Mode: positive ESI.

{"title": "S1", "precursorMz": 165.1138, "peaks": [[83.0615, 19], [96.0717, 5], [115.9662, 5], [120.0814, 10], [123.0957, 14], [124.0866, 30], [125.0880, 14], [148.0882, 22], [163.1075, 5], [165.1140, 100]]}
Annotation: Best ion formula, uncertain: C8H13N4+. Elutes at 598 s.

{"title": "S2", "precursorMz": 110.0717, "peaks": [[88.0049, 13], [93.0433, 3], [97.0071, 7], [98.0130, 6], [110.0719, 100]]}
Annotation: Ion C5H8N3+, likely [M+H]+ of C5H7N3; structure open. Elutes at 595 s.

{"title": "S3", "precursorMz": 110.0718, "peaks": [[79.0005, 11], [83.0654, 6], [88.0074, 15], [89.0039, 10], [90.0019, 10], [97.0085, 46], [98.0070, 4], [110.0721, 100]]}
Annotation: Composition C5H8N3+; not identified further. A better scan would help confirm this. Elutes at 592 s.

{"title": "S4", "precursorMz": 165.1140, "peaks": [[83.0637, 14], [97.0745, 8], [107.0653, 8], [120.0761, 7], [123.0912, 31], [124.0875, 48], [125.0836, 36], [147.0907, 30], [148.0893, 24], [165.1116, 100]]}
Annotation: Composition C8H13N4+; not identified further. A better scan would help confirm this. Elutes at 599 s.

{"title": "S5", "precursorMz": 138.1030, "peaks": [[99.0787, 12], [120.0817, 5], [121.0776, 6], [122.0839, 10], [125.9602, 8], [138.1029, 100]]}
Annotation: Ion C7H12N3+, likely [M+H]+ of C7H11N3; structure open. Estimated probability 0.89. Elutes at 601 s.
Peak assignments: 138.1029: precursor; 122.0839: C7H10N2+•

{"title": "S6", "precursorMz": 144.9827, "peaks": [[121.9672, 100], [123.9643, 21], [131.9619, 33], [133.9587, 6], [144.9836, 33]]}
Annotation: Reads as inorganic or metal-containing ion. Estimated probability 0.80. Elutes at 592 s.

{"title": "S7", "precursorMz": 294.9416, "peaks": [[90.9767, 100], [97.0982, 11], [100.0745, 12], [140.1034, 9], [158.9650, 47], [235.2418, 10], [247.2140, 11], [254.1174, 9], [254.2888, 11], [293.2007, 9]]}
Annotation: Reads as inorganic or metal-containing ion. A better scan would help confirm this. Estimated probability 0.76. Elutes at 599 s.

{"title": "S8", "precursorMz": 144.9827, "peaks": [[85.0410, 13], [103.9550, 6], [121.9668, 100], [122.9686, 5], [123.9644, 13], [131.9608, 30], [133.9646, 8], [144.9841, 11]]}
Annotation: Reads as inorganic or metal-containing ion. Estimated probability 0.80. Elutes at 591 s.

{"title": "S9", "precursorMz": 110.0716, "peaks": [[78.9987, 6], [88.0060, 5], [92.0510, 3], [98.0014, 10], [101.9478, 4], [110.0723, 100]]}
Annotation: Composition C5H8N3+; not identified further. A better scan would help confirm this. Elutes at 597 s.

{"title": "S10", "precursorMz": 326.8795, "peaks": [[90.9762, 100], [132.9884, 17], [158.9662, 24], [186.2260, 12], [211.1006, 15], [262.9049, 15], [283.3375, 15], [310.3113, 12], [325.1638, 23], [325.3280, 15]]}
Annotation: Reads as salt cluster ion (C2H4O4Cl2F3Na3K+). A better scan would help confirm this. Estimated probability 0.89. Elutes at 596 s.

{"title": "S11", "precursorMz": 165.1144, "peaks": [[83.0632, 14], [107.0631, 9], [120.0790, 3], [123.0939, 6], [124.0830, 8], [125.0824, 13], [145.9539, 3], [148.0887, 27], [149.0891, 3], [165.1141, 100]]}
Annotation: Best ion formula, uncertain: C8H13N4+. A better scan would help confirm this. Elutes at 601 s.

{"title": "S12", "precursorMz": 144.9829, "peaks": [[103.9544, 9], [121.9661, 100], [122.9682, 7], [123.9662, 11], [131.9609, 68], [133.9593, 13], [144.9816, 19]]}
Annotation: Reads as inorganic or metal-containing ion. Estimated probability 0.80. Elutes at 592 s.

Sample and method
Instrument: maXis
Run type: blank
Method: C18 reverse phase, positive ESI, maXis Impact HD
Title: HMP cultures full set
Tags: bacteria, cultures, gut
